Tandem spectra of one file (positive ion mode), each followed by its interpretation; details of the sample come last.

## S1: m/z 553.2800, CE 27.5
535.2697=100 <C32H39O7+>, 371.2004=44 <C26H27O2+>,
389.2114=44 <C26H29O3+>, 147.0807=37 <C10H11O+>,
449.2324=25 <C28H33O5+>, 119.0859=24 <C9H11+>,
407.2222=24 <C26H31O4+>, 223.1117=23 <C16H15O+>,
161.0963=22 <C11H13O+>, 69.0344=21 <C4H5O+>,
105.0704=20 <C8H9+>, 91.0547=19 <C7H7+>,
313.1603=19 <C23H21O+>, 159.0803=17 <C11H11O+>,
95.0499=16 <C6H7O+>, 157.1010=14 <C12H13+>,
131.0856=14 <C10H11+>, 173.0963=14 <C12H13O+>,
211.1116=14 <C15H15O+>, 353.1902=14,
93.0705=12 <C7H9+>, 133.1013=12 <C10H13+>
-> C32H41O8+; most likely C32H40O8 as [M+H]+. No structure assigned.

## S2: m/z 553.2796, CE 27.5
159.0806=100 <C11H11O+>, 147.0804=74 <C10H11O+>,
161.0962=54 <C11H13O+>, 159.1169=53 <C12H15+>,
83.0498=52 <C5H7O+>, 149.0961=48 <C10H13O+>,
407.2220=47 <C26H31O4+>, 157.1012=47 <C12H13+>,
435.2166=46 <C27H31O5+>, 55.0551=45 <C4H7+>,
119.0858=43 <C9H11+>, 91.0548=37 <C7H7+>,
131.0856=37 <C10H11+>, 171.1171=36 <C13H15+>,
129.0701=30 <C10H9+>, 183.1169=27 <C14H15+>,
375.1952=27, 79.0549=25 <C6H7+>,
107.0495=25 <C7H7O+>, 81.0342=24 <C5H5O+>,
145.0650=23 <C10H9O+>, 133.1014=22 <C10H13+>
-> Tentative composition C32H41O8+.

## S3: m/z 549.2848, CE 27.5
131.0494=100 <C9H7O+>, 103.0547=44 <C8H7+>,
323.2009=31 <C22H27O2+>, 333.1487=25 <C22H21O3+>,
365.1746=23 <C23H25O4+>, 119.0859=18 <C9H11+>,
277.1588=17 <C20H21O+>, 157.1014=17 <C12H13+>,
123.0808=16 <C8H11O+>, 321.1485=16 <C21H21O3+>,
171.1170=15 <C13H15+>, 143.0857=14 <C11H11+>,
211.1485=14 <C16H19+>, 169.1014=14 <C13H13+>,
105.0704=13 <C8H9+>, 227.1434=13 <C16H19O+>,
351.1587=12, 145.1014=12 <C11H13+>,
197.0963=11 <C14H13O+>, 183.1169=11 <C14H15+>,
135.0807=11 <C9H11O+>, 263.1434=11 <C19H19O+>
-> Tentative composition C33H41O7+. Class: Prenol lipids.

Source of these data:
Organism listed for the study: Melia azedarach
MS platform: Q Exactive
Title: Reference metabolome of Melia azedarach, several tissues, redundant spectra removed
